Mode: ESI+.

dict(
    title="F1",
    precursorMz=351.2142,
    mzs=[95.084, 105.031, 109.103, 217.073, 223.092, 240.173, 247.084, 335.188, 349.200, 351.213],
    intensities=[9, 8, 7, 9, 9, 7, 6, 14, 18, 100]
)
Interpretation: Composition C20H31O5+; not identified further. This scan alone may not settle the call. Retention 330 s.

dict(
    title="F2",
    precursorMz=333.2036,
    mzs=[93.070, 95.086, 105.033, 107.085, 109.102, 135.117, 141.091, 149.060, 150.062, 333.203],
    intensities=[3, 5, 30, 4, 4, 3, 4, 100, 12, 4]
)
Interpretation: Best ion formula, uncertain: C20H29O4+. This scan alone may not settle the call. Retention 330 s.

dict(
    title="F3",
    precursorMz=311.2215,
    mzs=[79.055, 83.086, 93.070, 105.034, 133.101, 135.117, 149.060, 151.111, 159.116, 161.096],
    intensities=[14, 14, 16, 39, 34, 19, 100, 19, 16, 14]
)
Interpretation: Peaks explained: 151.111 C10H15O+, 149.060 C9H9O2+, 135.117 C10H15+, 133.101 C10H13+, 105.034 C7H5O+, 93.070 C7H9+. Best ion formula, uncertain: C18H31O4+. Retention 332 s.

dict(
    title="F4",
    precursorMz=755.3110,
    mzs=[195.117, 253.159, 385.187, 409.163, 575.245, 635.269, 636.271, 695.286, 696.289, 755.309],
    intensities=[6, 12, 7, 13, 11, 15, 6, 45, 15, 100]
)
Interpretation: Precursor loses C2H4O2 to 695.286, C6H12O6 to 575.245. Peaks explained: 575.245 C28H40NaO11+, 195.117 C15H15+. Best ion formula, uncertain: C34H52NaO17+. Retention 333 s.

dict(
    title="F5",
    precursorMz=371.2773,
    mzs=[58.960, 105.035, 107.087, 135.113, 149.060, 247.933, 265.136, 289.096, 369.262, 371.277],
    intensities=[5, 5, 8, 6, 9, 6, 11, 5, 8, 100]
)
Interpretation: Best ion formula, uncertain: C21H39O5+. This scan alone may not settle the call. Retention 334 s.

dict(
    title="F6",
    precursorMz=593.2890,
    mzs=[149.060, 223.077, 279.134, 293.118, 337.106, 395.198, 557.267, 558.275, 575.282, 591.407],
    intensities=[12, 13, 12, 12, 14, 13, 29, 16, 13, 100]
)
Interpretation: Precursor loses H2O to 575.282, 2 H2O to 557.267. Retention 336 s.

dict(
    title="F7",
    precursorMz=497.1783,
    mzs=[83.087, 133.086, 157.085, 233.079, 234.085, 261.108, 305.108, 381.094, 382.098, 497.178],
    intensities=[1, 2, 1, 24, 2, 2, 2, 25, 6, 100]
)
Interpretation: Peaks explained: 381.094 C19H18NaO7+, 133.086 C6H13O3+. Likely formula C25H30O9 ([M+Na]+, ion C25H30NaO9+). Class: Benzene and substituted derivatives. Retention 341 s.

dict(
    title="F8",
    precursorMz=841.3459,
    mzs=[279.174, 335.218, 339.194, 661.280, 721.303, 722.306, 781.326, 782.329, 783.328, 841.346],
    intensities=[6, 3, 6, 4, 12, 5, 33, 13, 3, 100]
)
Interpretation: Precursor loses C2H4O2 to 781.326, C6H12O6 to 661.280. Retention 343 s.

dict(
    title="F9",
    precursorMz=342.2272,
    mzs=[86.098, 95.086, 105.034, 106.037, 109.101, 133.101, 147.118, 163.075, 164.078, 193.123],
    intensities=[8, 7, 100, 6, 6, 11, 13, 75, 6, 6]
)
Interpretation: Fragments: 193.123 C12H17O2+, 163.075 C10H11O2+, 147.118 C11H15+, 133.101 C10H13+, 105.034 C7H5O+, 95.086 C7H11+. Likely formula C18H28O5 ([M+NH4]+, ion C18H32NO5+). Retention 347 s.
Chance of each structure for C18H28O5 [M+NH4]+: 2-[2-(2-ethoxypropoxy)propoxy]propyl benzoate, CCOC(C)COC(C)COC(C)COC(=O)c1ccccc1 0.24 | CC(C)OCC(C)OCCOCC(C)OC(=O)c1ccccc1 0.05 | none of these 0.71

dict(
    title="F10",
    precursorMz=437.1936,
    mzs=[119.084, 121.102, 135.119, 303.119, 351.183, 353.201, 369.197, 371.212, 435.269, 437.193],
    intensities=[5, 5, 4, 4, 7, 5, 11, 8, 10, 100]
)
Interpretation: Best ion formula, uncertain: C24H30NaO6+. This scan alone may not settle the call. Retention 349 s.

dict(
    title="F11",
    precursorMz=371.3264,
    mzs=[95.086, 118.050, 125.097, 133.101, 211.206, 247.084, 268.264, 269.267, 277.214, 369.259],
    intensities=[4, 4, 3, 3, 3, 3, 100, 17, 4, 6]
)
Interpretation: Best ion formula, uncertain: C21H43N2O3+. This scan alone may not settle the call. Retention 351 s.

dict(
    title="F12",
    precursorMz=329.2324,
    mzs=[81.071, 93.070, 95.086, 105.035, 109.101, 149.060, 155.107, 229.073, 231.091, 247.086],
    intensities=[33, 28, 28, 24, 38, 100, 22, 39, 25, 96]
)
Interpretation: Best ion formula, uncertain: C18H33O5+. Retention 351 s.

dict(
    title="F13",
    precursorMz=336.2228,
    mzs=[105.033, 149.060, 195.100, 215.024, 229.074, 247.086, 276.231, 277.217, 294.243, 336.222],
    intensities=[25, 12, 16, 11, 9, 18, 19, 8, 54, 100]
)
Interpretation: Unknown. Retention 353 s.

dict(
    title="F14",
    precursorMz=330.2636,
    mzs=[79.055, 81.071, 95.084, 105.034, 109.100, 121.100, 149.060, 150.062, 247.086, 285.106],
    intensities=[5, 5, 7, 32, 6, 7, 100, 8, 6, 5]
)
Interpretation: Best ion formula, uncertain: C18H36NO4+. This scan alone may not settle the call. Retention 354 s.

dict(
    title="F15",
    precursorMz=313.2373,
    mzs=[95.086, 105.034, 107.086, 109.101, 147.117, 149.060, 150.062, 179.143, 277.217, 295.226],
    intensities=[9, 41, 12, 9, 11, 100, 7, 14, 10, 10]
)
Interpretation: Precursor loses H2O to 295.226. Fragment formulas: 179.143 C12H19O+, 149.060 C9H9O2+, 107.086 C8H11+, 105.034 C7H5O+. Likely formula C18H32O4 ([M+H]+, ion C18H33O4+). Retention 356 s.

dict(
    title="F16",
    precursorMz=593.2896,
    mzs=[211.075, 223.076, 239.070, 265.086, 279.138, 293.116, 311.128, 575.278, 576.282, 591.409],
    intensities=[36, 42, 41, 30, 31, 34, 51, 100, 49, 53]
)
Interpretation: Precursor loses H2O to 575.278. Best ion formula, uncertain: C38H41O6+. This scan alone may not settle the call. Retention 357 s.

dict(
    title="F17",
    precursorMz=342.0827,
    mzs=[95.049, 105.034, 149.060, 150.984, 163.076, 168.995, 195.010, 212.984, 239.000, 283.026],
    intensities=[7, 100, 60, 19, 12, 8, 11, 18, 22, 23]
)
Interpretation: Reads as calcium adduct ion (CaC17H19N2OCl+). Retention 362 s.

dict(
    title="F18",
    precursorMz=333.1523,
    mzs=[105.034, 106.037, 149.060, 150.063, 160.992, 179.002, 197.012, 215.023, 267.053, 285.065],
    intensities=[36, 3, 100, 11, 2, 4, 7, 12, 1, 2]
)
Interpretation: [M+NH4]+ of C18H18O5, probably Diethylene glycol dibenzoate, O=C(OCCOCCOC(=O)c1ccccc1)c1ccccc1. The selected precursor is its M+1 isotope peak. Retention 364 s.

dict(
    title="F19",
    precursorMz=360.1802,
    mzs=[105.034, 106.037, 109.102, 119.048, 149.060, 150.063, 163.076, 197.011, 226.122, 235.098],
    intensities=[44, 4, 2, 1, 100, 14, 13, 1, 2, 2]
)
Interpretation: Assigned ions: 163.076 C10H11O2+, 149.060 C9H9O2+, 105.034 C7H5O+. Best ion formula, uncertain: C20H26NO5+. Retention 366 s.

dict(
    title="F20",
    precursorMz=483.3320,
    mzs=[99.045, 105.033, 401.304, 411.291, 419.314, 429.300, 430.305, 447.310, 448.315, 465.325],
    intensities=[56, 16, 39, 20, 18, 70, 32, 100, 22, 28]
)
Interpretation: Precursor loses H2O to 465.325, 2 H2O to 447.310, 3 H2O to 429.300, CH2O2 + H2O to 419.314. Best ion formula, uncertain: C27H47O7+. This scan alone may not settle the call. Retention 382 s.

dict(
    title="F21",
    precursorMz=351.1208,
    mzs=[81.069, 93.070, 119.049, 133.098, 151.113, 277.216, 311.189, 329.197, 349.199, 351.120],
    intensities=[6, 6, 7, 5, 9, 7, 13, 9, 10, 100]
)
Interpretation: Composition C21H19O5+; not identified further. This scan alone may not settle the call. Retention 383 s.

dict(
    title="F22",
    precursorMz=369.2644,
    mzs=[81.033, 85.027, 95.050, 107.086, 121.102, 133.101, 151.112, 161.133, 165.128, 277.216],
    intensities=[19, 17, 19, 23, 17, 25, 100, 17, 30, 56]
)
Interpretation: Assigned ions: 277.216 C18H29O2+, 165.128 C11H17O+, 151.112 C10H15O+, 133.101 C10H13+, 107.086 C8H11+, 95.050 C6H7O+. Probably MG 18:3;O, C21H36O5, as [M+H]+. Retention 385 s.

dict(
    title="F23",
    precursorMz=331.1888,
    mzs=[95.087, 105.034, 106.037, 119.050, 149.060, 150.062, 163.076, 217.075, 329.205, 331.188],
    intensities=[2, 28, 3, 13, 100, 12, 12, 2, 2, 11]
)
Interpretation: [M+Na]+ of C18H28O4; best candidate, uncertain: 2-(2-heptoxyethoxy)ethyl benzoate, CCCCCCCOCCOCCOC(=O)c1ccccc1. Retention 385 s.
Chance of each structure for C18H28O4 [M+Na]+: 2-(2-heptoxyethoxy)ethyl benzoate, CCCCCCCOCCOCCOC(=O)c1ccccc1 0.58 | none of these 0.42

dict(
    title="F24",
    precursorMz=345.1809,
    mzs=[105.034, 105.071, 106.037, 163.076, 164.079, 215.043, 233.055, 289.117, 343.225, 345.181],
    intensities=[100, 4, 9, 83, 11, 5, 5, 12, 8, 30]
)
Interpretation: Precursor loses C4H8 to 289.117. Likely formula C15H31O5P ([M+Na]+, ion C15H31NaO5P+). This scan alone may not settle the call. Retention 390 s.
Chance of each structure for C15H31O5P [M+Na]+: butyl 3-dibutoxyphosphorylpropanoate, CCCCOC(=O)CCP(=O)(OCCCC)OCCCC 0.33 | butyl 2-dibutoxyphosphorylpropanoate, CCCCOC(=O)C(C)P(=O)(OCCCC)OCCCC 0.05 | none of these 0.62

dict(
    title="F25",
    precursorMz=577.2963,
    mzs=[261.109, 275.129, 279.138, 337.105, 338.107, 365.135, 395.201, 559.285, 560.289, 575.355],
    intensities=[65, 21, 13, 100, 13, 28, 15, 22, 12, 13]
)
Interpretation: Precursor loses H2O to 559.285. Candidate ion formulas, none certain: C30H45N2O7S+ (score 0.14, explains 95%). Retention 391 s.

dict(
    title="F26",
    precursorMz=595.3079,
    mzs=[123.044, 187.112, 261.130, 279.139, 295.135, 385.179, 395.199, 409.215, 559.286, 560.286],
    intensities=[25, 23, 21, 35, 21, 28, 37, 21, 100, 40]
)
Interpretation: Precursor loses 2 H2O to 559.286. Assigned ions: 559.286 C38H39O4+, 395.199 C28H27O2+, 385.179 C26H25O3+, 279.139 C19H19O2+. Best ion formula, uncertain: C38H43O6+. Retention 392 s.

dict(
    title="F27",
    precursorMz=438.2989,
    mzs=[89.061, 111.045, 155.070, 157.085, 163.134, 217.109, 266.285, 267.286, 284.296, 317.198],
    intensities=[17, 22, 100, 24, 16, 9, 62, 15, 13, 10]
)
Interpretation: Fragments: 266.285 C18H36N+, 157.085 C8H13O3+, 155.070 C8H11O3+, 111.045 C6H7O2+. Tentatively the lipid LPE O-16:1 (C21H44NO6P, [M+H]+). Retention 400 s.

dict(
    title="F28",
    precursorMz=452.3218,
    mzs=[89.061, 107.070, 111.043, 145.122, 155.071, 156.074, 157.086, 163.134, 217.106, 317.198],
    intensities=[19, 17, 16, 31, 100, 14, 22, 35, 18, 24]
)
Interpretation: Peaks explained: 163.134 C8H19O3+, 155.071 C8H11O3+. [M+NH4]+ of C22H42O8; probably Bis[2-(2-butoxyethoxy)ethyl] hexandioate, CCCCOCCOCCOC(=O)CCCCC(=O)OCCOCCOCCCC or a near isomer. Retention 401 s.
Chance of each structure for C22H42O8 [M+NH4]+: Bis[2-(2-butoxyethoxy)ethyl] hexandioate, CCCCOCCOCCOC(=O)CCCCC(=O)OCCOCCOCCCC 0.44 | bis[2-[2-(2-methylpropoxy)ethoxy]ethyl] hexanedioate, CC(C)COCCOCCOC(=O)CCCCC(=O)OCCOCCOCC(C)C 0.08 | bis[2-(2-butoxyethoxy)ethyl] 2-propylpropanedioate, CCCCOCCOCCOC(=O)C(CCC)C(=O)OCCOCCOCCCC 0.04 | none of these 0.44

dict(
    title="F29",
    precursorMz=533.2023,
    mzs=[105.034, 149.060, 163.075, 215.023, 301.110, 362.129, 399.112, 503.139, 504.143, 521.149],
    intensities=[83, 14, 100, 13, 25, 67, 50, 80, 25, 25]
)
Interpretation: Best ion formula, uncertain: C26H26FN8O4+. This spectrum alone may not be enough to confirm it. Retention 408 s.
Chance of each structure for C26H25FN8O4 [M+H]+: C#CCN(Cc1cc2c(=O)[nH]c(C)nc2cc1C)c1ccc(C(=O)NC(CCc2nn[nH]n2)C(=O)O)c(F)c1 0.50 | none of these 0.50

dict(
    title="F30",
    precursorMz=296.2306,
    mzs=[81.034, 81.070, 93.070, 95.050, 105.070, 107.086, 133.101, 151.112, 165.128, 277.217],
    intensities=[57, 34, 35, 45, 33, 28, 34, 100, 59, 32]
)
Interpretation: Tentatively the lipid FA 18:3;O (C18H30O3, [M+H]+). The selected precursor is its M+1 isotope peak. Retention 408 s.

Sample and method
Species: Homo sapiens
MS platform: maXis
Preparation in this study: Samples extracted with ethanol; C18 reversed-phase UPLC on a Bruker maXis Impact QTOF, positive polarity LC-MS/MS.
Material: oral cavity swab
Method: C18 RP-UPLC maXis Impact positive mode
Clinical group: healthy late preterm infant
